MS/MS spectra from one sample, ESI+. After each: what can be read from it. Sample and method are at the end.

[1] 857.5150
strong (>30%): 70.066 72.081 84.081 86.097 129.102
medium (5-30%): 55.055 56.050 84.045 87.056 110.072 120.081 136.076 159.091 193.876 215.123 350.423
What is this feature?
Fragments with one fitting formula: 136.076 C8H10NO+, 129.102 C6H13N2O+, 120.081 C8H10N+, 110.072 C5H8N3+, 87.056 C3H7N2O+, 86.097 C5H12N+, 84.081 C5H10N+, 84.045 C4H6NO+, 72.081 C4H10N+, 70.066 C4H8N+, 56.050 C3H6N+, 55.055 C4H7+. Often a marker: 120.081 (phenylalanine immonium), 86.097 (leucine or isoleucine immonium), 84.081 (lysine or pipecolate immonium); isomers are possible. No formula scored well. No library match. Retention time: 712 s.

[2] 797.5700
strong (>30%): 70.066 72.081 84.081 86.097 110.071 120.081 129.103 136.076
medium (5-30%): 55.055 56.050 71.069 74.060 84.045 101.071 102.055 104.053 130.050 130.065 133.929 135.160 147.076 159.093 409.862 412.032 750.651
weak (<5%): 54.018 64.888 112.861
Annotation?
Fragments with one fitting formula: 147.076 C5H11N2O3+, 136.076 C8H10NO+, 130.065 C9H8N+, 130.050 C5H8NO3+, 129.103 C6H13N2O+, 120.081 C8H10N+, 110.071 C5H8N3+, 102.055 C4H8NO2+, 101.071 C4H9N2O+, 86.097 C5H12N+, 84.081 C5H10N+, 84.045 C4H6NO+, 74.060 C3H8NO+, 72.081 C4H10N+, 70.066 C4H8N+, 56.050 C3H6N+, 55.055 C4H7+. Often a marker: 136.076 (tyrosine immonium), 120.081 (phenylalanine immonium), 110.071 (histidine immonium); isomers are possible. No formula scored well. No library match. Retention time: 242 s.

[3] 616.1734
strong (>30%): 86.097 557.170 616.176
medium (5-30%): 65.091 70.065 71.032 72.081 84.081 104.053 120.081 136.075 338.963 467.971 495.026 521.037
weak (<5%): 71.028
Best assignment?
Fragments with one fitting formula: 136.075 C8H10NO+, 120.081 C8H10N+, 86.097 C5H12N+, 84.081 C5H10N+, 72.081 C4H10N+, 70.065 C4H8N+. Often a marker: 136.075 (tyrosine immonium), 86.097 (leucine or isoleucine immonium), 84.081 (lysine or pipecolate immonium); isomers are possible. No formula scored well. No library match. Retention time: 322 s.

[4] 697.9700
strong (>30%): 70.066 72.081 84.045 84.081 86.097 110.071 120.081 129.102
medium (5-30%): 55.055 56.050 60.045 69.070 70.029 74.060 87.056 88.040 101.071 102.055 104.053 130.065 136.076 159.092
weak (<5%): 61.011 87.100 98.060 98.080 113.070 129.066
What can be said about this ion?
Fragments with one fitting formula: 159.092 C10H11N2+, 136.076 C8H10NO+, 129.102 C6H13N2O+, 120.081 C8H10N+, 110.071 C5H8N3+, 102.055 C4H8NO2+, 101.071 C4H9N2O+, 88.040 C3H6NO2+, 87.056 C3H7N2O+, 86.097 C5H12N+, 84.081 C5H10N+, 84.045 C4H6NO+, 74.060 C3H8NO+, 72.081 C4H10N+, 70.066 C4H8N+, 70.029 C3H4NO+, 69.070 C5H9+, 60.045 C2H6NO+, 56.050 C3H6N+, 55.055 C4H7+. Often a marker: 136.076 (tyrosine immonium), 120.081 (phenylalanine immonium), 110.071 (histidine immonium); isomers are possible. No formula scored well. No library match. Retention time: 296 s.

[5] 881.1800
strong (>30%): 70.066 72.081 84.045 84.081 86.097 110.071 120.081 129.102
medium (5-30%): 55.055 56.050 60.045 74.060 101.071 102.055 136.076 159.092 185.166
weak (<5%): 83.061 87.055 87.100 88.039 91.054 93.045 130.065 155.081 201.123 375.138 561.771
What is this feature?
Fragments with one fitting formula: 159.092 C10H11N2+, 136.076 C8H10NO+, 129.102 C6H13N2O+, 120.081 C8H10N+, 110.071 C5H8N3+, 102.055 C4H8NO2+, 101.071 C4H9N2O+, 86.097 C5H12N+, 84.081 C5H10N+, 84.045 C4H6NO+, 74.060 C3H8NO+, 72.081 C4H10N+, 70.066 C4H8N+, 60.045 C2H6NO+, 56.050 C3H6N+, 55.055 C4H7+. Often a marker: 136.076 (tyrosine immonium), 120.081 (phenylalanine immonium), 110.071 (histidine immonium); isomers are possible. No formula scored well. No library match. Retention time: 278 s.

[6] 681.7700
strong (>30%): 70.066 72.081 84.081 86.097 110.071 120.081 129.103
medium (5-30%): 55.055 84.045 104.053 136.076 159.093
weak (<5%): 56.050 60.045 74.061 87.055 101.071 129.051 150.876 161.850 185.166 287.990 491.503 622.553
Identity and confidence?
Fragments with one fitting formula: 136.076 C8H10NO+, 129.103 C6H13N2O+, 120.081 C8H10N+, 110.071 C5H8N3+, 86.097 C5H12N+, 84.081 C5H10N+, 84.045 C4H6NO+, 72.081 C4H10N+, 70.066 C4H8N+, 55.055 C4H7+. Often a marker: 120.081 (phenylalanine immonium), 110.071 (histidine immonium), 86.097 (leucine or isoleucine immonium); isomers are possible. No formula scored well. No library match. Retention time: 719 s.

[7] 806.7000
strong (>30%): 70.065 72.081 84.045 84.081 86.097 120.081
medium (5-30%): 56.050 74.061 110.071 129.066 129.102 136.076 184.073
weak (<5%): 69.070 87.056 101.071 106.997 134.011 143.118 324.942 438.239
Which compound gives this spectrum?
Fragments with one fitting formula: 136.076 C8H10NO+, 129.102 C6H13N2O+, 129.066 C5H9N2O2+, 120.081 C8H10N+, 110.071 C5H8N3+, 86.097 C5H12N+, 84.081 C5H10N+, 84.045 C4H6NO+, 74.061 C3H8NO+, 72.081 C4H10N+, 70.065 C4H8N+, 56.050 C3H6N+. Often a marker: 136.076 (tyrosine immonium), 120.081 (phenylalanine immonium), 110.071 (histidine immonium); isomers are possible. No formula scored well. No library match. Retention time: 358 s.

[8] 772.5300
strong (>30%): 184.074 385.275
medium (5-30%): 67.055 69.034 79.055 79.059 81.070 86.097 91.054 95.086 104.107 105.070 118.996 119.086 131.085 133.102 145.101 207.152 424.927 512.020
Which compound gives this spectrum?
Fragments with one fitting formula: 145.101 C11H13+, 133.102 C10H13+, 131.085 C10H11+, 119.086 C9H11+, 105.070 C8H9+, 104.107 C5H14NO+, 95.086 C7H11+, 91.054 C7H7+, 86.097 C5H12N+, 81.070 C6H9+, 79.055 C6H7+, 69.034 C4H5O+, 67.055 C5H7+. Often a marker: 91.054 (benzyl or tropylium); isomers are possible. No formula scored well. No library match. Retention time: 495 s.

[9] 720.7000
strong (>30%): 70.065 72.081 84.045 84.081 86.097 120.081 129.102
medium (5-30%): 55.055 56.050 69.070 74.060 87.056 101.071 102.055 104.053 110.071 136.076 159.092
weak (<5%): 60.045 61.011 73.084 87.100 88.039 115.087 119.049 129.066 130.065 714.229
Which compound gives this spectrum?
Fragments with one fitting formula: 159.092 C10H11N2+, 136.076 C8H10NO+, 129.102 C6H13N2O+, 120.081 C8H10N+, 110.071 C5H8N3+, 102.055 C4H8NO2+, 101.071 C4H9N2O+, 87.056 C3H7N2O+, 86.097 C5H12N+, 84.081 C5H10N+, 84.045 C4H6NO+, 74.060 C3H8NO+, 72.081 C4H10N+, 70.065 C4H8N+, 69.070 C5H9+, 56.050 C3H6N+, 55.055 C4H7+. Often a marker: 136.076 (tyrosine immonium), 120.081 (phenylalanine immonium), 110.071 (histidine immonium); isomers are possible. Formula candidates: C50H90NO+ (70% of fragment height). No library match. Retention time: 298 s.

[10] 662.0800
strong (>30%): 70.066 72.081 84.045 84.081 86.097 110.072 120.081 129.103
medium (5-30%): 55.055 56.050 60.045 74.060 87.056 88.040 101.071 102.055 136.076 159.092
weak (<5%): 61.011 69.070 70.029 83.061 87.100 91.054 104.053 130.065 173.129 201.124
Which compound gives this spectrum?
Fragments with one fitting formula: 159.092 C10H11N2+, 136.076 C8H10NO+, 129.103 C6H13N2O+, 120.081 C8H10N+, 110.072 C5H8N3+, 102.055 C4H8NO2+, 101.071 C4H9N2O+, 88.040 C3H6NO2+, 87.056 C3H7N2O+, 86.097 C5H12N+, 84.081 C5H10N+, 84.045 C4H6NO+, 74.060 C3H8NO+, 72.081 C4H10N+, 70.066 C4H8N+, 60.045 C2H6NO+, 56.050 C3H6N+, 55.055 C4H7+. Often a marker: 136.076 (tyrosine immonium), 120.081 (phenylalanine immonium), 110.072 (histidine immonium); isomers are possible. Formula candidates: C19H24N3O23+ (100% of fragment height). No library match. Retention time: 273 s.

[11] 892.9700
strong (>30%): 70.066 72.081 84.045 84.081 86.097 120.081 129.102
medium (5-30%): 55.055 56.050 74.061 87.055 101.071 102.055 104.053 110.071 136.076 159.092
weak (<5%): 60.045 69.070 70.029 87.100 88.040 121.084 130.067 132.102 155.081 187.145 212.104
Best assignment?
Fragments with one fitting formula: 159.092 C10H11N2+, 136.076 C8H10NO+, 129.102 C6H13N2O+, 120.081 C8H10N+, 110.071 C5H8N3+, 102.055 C4H8NO2+, 101.071 C4H9N2O+, 87.055 C3H7N2O+, 86.097 C5H12N+, 84.081 C5H10N+, 84.045 C4H6NO+, 74.061 C3H8NO+, 72.081 C4H10N+, 70.066 C4H8N+, 56.050 C3H6N+, 55.055 C4H7+. Often a marker: 120.081 (phenylalanine immonium), 110.071 (histidine immonium), 86.097 (leucine or isoleucine immonium); isomers are possible. No formula scored well. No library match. Retention time: 255 s.

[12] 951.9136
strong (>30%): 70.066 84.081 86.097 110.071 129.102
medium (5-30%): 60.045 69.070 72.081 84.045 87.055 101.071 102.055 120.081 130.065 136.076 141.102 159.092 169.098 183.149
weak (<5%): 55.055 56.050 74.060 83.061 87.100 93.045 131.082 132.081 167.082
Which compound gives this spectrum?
Fragments with one fitting formula: 169.098 C8H13N2O2+, 159.092 C10H11N2+, 141.102 C7H13N2O+, 136.076 C8H10NO+, 130.065 C9H8N+, 129.102 C6H13N2O+, 120.081 C8H10N+, 110.071 C5H8N3+, 102.055 C4H8NO2+, 101.071 C4H9N2O+, 87.055 C3H7N2O+, 86.097 C5H12N+, 84.081 C5H10N+, 84.045 C4H6NO+, 72.081 C4H10N+, 70.066 C4H8N+, 69.070 C5H9+, 60.045 C2H6NO+. Often a marker: 136.076 (tyrosine immonium), 120.081 (phenylalanine immonium), 110.071 (histidine immonium); isomers are possible. No formula scored well. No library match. Retention time: 264 s.

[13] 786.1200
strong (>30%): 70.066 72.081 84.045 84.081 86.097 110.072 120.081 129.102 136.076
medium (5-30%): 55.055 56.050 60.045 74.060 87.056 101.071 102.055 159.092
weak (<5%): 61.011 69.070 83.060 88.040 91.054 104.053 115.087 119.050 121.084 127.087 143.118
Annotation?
Fragments with one fitting formula: 159.092 C10H11N2+, 136.076 C8H10NO+, 129.102 C6H13N2O+, 120.081 C8H10N+, 110.072 C5H8N3+, 102.055 C4H8NO2+, 101.071 C4H9N2O+, 87.056 C3H7N2O+, 86.097 C5H12N+, 84.081 C5H10N+, 84.045 C4H6NO+, 74.060 C3H8NO+, 72.081 C4H10N+, 70.066 C4H8N+, 60.045 C2H6NO+, 56.050 C3H6N+, 55.055 C4H7+. Often a marker: 136.076 (tyrosine immonium), 120.081 (phenylalanine immonium), 110.072 (histidine immonium); isomers are possible. No formula scored well. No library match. Retention time: 326 s.

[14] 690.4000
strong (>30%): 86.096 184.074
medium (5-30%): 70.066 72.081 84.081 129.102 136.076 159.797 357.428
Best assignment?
Fragments with one fitting formula: 136.076 C8H10NO+, 129.102 C6H13N2O+, 86.096 C5H12N+, 84.081 C5H10N+, 72.081 C4H10N+, 70.066 C4H8N+. Formula candidates: C41H56NO8+ (79% of fragment height). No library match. Retention time: 389 s.

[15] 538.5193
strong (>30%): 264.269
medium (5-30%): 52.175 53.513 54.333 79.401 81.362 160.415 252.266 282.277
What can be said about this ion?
Likely the lipid Cer 34:1;O2 (C34H67NO3, [M+H]+). Estimated probability 0.77. Retention time: 624 s.
Peak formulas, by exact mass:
  264.269 C18H34N+

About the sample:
Source: Mus musculus
MS platform: Q Exactive
Method: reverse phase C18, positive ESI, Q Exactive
Extract: methanol-water (1:1)
Material: esophagus
Study: ABX 3D Mouse Plates 1-16
